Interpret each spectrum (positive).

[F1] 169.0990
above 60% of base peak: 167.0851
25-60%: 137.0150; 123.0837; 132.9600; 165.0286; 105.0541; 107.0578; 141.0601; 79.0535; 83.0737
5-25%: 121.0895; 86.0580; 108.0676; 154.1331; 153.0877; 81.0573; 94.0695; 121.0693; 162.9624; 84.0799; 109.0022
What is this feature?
Tentative composition C8H13N2O2+. May be an in-source fragment. Some main peaks are unassigned, so the spectrum may be mixed. RT = 1.0 min

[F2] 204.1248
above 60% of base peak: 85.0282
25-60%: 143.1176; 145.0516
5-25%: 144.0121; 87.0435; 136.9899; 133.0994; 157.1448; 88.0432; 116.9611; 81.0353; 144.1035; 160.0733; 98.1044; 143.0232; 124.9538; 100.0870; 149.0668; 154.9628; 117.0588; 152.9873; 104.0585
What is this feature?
Tentative composition C9H18NO4+. RT = 1.4 min

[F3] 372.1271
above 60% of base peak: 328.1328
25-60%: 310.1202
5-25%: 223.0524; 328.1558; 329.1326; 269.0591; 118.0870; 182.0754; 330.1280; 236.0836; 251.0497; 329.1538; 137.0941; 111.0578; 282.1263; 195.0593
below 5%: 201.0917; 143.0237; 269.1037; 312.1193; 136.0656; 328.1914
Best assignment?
Neutral losses: CO2 to 328.1328. By mass alone: 118.0870 C5H12NO2+. No confident formula. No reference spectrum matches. RT = 1.2 min

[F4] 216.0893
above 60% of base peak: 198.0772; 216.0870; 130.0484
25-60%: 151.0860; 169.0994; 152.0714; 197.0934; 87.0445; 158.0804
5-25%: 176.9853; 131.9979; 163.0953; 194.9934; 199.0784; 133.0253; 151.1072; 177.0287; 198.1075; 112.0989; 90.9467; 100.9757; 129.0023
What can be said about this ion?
Tentative composition C9H14NO5+. This scan alone may not settle the call. RT = 1.5 min

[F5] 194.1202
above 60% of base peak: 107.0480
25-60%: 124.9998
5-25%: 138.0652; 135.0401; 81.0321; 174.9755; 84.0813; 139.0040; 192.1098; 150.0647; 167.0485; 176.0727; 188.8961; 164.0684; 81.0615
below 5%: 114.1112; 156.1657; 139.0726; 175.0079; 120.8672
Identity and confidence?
Tentative composition C11H16NO2+. RT = 1.5 min

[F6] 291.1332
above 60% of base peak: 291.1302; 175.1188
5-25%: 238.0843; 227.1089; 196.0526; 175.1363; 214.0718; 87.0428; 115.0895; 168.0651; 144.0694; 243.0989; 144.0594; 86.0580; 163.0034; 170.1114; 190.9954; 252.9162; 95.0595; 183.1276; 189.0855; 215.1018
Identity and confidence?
Ion C10H19N4O6+, likely [M+H]+ of C10H18N4O6; structure open. This scan alone may not settle the call. RT = 1.3 min.
Peak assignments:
- 95.0595 = C5H7N2+ (C5H12N2O6 lost)
- 168.0651 = C8H10NO3+ (C2H9N3O3 lost)
- 175.1188 = C6H15N4O2+ (C4H4O4 lost)
- 189.0855 = C7H13N2O4+ (C3H6N2O2 lost)
- 214.0718 = C9H12NO5+ (CH7N3O lost)
- 215.1018 = C9H15N2O4+ (CH4N2O2 lost)
- 238.0843 = C10H12N3O4+ (2 H2O + NH3 lost)
- 291.1302 = C10H19N4O6+ (precursor)
Structure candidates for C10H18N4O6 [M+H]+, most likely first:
- 0.31 NC(N)=NCCCC(NC(CC(=O)O)C(=O)O)C(=O)O
- 0.06 N=C(N)NCCCC(NC(=O)CC(O)C(=O)O)C(=O)O
- 0.04 N2-(3-Carboxy-2-hydroxy-1-oxopropyl)arginine, N=C(N)NCCCC(NC(=O)C(O)CC(=O)O)C(=O)O
- 0.59 none of these

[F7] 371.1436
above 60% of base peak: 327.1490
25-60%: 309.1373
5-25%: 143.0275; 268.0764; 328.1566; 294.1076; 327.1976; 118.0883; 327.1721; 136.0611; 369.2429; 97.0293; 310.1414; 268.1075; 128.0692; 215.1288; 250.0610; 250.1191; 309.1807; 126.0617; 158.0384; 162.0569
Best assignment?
Neutral losses: CO2 to 327.1490. Candidate ion formulas, none certain: C20H20FN2O4+ (73% of fragment height). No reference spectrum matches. RT = 1.1 min

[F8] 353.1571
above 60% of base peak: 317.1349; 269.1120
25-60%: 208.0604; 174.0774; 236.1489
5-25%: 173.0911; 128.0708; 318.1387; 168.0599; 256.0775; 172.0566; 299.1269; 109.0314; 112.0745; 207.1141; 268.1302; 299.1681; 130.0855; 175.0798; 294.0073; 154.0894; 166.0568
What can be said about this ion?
Neutral losses: 2 H2O to 317.1349, C6H12O6 to 173.0911. Candidate ion formulas, none certain: C17H25N2O4S+ (85% of fragment height). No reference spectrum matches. RT = 0.9 min

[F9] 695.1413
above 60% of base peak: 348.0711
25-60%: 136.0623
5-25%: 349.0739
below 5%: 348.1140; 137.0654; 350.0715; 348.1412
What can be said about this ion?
The ion is C20H29N10O14P2+. This scan alone may not settle the call. RT = 1.4 min

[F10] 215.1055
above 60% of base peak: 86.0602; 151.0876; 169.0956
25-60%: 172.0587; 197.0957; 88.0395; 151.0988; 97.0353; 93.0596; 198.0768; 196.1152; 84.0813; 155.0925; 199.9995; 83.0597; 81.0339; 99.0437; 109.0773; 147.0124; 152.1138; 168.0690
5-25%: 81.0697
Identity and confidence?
Tentative composition C9H15N2O4+. RT = 1.0 min.
Peak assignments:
- 81.0339 = C5H5O+ (C4H10N2O3 lost)
- 81.0697 = C6H9+ (C3H6N2O4 lost)
- 83.0597 = C4H7N2+ (C5H8O4 lost)
- 84.0813 = C5H10N+ (C4H5NO4 lost)
- 86.0602 = C4H8NO+ (C5H7NO3 lost)
- 88.0395 = C3H6NO2+ (C6H9NO2 lost)
- 99.0437 = C5H7O2+ (C4H8N2O2 lost)
- 109.0773 = C6H9N2+ (C3H6O4 lost)
- 151.0876 = C8H11N2O+ (CH2O2 + H2O lost)
- 169.0956 = C8H13N2O2+ (CH2O2 lost)
- 172.0587 = C7H10NO4+ (C2H5N lost)
- 198.0768 = C9H12NO4+ (NH3 lost)

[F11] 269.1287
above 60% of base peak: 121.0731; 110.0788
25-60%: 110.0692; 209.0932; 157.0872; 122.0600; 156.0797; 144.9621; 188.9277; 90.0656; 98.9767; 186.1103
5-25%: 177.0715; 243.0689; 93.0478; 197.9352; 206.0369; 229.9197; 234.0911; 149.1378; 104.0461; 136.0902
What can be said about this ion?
Neutral losses: H2O + NH3 to 234.0911. No confident formula. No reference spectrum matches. RT = 1.4 min

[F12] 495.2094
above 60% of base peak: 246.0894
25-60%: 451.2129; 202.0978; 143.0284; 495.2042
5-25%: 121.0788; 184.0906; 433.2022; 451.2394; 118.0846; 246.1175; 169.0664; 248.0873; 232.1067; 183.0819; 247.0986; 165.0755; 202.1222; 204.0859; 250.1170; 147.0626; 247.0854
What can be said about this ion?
Neutral losses: CO2 to 451.2129. By mass alone: 118.0846 C5H12NO2+. No confident formula. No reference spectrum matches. RT = 1.2 min

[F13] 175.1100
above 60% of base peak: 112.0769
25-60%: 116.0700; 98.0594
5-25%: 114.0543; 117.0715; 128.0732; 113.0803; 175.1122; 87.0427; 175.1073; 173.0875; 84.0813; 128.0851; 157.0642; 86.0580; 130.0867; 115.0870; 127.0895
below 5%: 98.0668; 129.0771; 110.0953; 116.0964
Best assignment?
By mass alone: 115.0870 C5H11N2O+, 84.0813 C5H10N+. Candidate ion formulas, none certain: C7H15N2O3+ (67% of fragment height). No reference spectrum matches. RT = 0.9 min

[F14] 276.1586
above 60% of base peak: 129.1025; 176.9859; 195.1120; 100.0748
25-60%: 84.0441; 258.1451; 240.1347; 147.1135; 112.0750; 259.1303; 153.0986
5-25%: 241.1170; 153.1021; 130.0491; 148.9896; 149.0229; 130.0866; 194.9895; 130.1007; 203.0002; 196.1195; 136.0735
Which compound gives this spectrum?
Tentative composition C11H22N3O5+. Class: Carboxylic acids and derivatives. RT = 1.3 min.
Peak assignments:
- 84.0441 = C4H6NO+ (C7H16N2O4 lost)
- 100.0748 = C5H10NO+ (C6H12N2O4 lost)
- 112.0750 = C6H10NO+ (C5H12N2O4 lost)
- 129.1025 = C6H13N2O+ (C5H9NO4 lost)
- 130.0491 = C5H8NO3+ (C6H14N2O2 lost)
- 130.0866 = C6H12NO2+ (C5H10N2O3 lost)
- 147.1135 = C6H15N2O2+ (C5H7NO3 lost)
- 149.0229 = C8H5O3+ (C3H17N3O2 lost)
- 153.1021 = C8H13N2O+ (C3H9NO4 lost)
- 195.1120 = C10H15N2O2+ (CH7NO3 lost)
- 196.1195 = C7H18NO5+ (C4H4N2 lost)
- 240.1347 = C11H18N3O3+ (2 H2O lost)
- 241.1170 = C11H17N2O4+ (H2O + NH3 lost)
- 258.1451 = C11H20N3O4+ (H2O lost)
- 259.1303 = C11H19N2O5+ (NH3 lost)
Structure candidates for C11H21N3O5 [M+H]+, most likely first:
- 0.15 NC(CCCCNC(=O)CCC(N)C(=O)O)C(=O)O
- 0.13 H-Glu-Lys-OH, NCCCCC(NC(=O)C(N)CCC(=O)O)C(=O)O
- 0.04 2,6,10-triamino-5-oxoundecanedioic acid, NC(CCCC(N)C(=O)CCC(N)C(=O)O)C(=O)O
- 0.68 none of these

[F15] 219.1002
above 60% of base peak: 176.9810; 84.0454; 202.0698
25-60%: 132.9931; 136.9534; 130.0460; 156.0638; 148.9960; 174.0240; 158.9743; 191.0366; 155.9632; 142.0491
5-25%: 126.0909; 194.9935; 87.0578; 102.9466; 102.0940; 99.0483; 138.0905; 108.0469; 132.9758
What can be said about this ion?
Neutral losses: C5H8O4 to 87.0578. By mass alone: 84.0454 C4H6NO+. No confident formula. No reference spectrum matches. RT = 1.2 min

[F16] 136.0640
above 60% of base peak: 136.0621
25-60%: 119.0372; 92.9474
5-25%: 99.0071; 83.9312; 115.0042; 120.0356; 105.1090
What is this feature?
Tentative composition C5H6N5+. RT = 1.3 min

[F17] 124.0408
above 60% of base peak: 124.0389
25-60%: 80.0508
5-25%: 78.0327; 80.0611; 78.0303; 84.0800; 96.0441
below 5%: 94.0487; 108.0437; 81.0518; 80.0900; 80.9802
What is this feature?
Tentatively nicotinic acid, O=C(O)c1cccnc1 (C6H5NO2, [M+H]+). RT = 1.2 min.
Peak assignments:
- 78.0327 = C5H4N+ (CH2O2 lost)
- 80.0508 = C5H6N+ (CO2 lost)
- 96.0441 = C5H6NO+ (CO lost)
- 124.0389 = C6H6NO2+ (precursor)
Structure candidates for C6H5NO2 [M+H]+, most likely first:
- 0.61 nicotinic acid, O=C(O)c1cccnc1
- 0.13 Isonicotinic acid, O=C(O)c1ccncc1
- 0.26 none of these

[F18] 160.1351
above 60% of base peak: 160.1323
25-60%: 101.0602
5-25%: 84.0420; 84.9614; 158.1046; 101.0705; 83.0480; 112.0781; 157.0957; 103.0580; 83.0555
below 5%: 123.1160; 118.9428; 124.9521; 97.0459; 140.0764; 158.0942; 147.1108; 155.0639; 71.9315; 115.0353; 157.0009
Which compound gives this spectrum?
Tentative composition C8H18NO2+. RT = 1.2 min

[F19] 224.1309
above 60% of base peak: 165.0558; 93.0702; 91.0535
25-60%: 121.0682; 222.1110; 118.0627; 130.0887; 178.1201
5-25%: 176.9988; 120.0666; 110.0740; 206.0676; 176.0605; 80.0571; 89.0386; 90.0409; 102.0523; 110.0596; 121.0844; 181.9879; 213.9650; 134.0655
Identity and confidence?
Tentative composition C12H18NO3+. RT = 1.0 min.
Peak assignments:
- 89.0386 = C7H5+ (C5H13NO3 lost)
- 91.0535 = C7H7+ (C5H11NO3 lost)
- 93.0702 = C7H9+ (C5H9NO3 lost)
- 110.0596 = C6H8NO+ (C6H10O2 lost)
- 120.0666 = C4H10NO3+ (C8H8 lost)
- 121.0844 = C5H13O3+ (C7H5N lost)
- 165.0558 = C9H9O3+ (C3H9N lost)

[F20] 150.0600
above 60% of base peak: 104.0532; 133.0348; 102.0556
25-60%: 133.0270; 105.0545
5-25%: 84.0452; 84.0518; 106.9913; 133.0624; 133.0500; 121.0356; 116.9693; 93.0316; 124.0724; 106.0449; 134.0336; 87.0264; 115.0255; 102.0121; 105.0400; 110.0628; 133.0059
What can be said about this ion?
Ion C5H12NO2S+, likely [M+H]+ of C5H11NO2S; structure open. RT = 1.4 min

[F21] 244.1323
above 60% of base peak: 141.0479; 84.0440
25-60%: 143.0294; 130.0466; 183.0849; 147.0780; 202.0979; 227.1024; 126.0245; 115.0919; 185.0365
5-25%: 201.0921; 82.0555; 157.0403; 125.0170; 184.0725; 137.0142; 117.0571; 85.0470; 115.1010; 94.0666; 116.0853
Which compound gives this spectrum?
Neutral losses: NH3 to 227.1024. By mass alone: 94.0666 C6H8N+. No confident formula. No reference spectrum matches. RT = 0.9 min

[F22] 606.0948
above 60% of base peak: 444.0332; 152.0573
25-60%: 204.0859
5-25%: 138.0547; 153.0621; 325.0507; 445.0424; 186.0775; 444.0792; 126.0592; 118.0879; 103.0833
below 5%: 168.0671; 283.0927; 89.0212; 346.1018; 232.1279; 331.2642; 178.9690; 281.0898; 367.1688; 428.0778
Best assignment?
Likely Guanosine diphosphate mannose, Nc1nc2c(ncn2C2OC(COP(=O)(O)OP(=O)(O)OC3OC(CO)C(O)C(O)C3O)C(O)C2O)c(=O)[nH]1 or a close isomer (C16H25N5O16P2, [M+H]+). Class: Purine nucleotides. RT = 1.1 min.
Peak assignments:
- 118.0879 = C5H12NO2+
- 444.0332 = C10H16N5O11P2+ (C6H10O5 lost)
Structure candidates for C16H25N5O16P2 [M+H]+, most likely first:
- 0.74 Guanosine diphosphate mannose, Nc1nc2c(ncn2C2OC(COP(=O)(O)OP(=O)(O)OC3OC(CO)C(O)C(O)C3O)C(O)C2O)c(=O)[nH]1
- 0.05 N=c1nc(O)c2ncn(C3OC(COP(=O)(O)OP(=O)(O)OC4(CO)OCC(O)C(O)C4O)C(O)C3O)c2[nH]1
- 0.04 Nc1nc2c(ncn2C2OC(COP(=O)(OC(CO)C(O)C(O)C(O)C=O)OP(=O)(O)O)C(O)C2O)c(=O)[nH]1
- 0.17 none of these
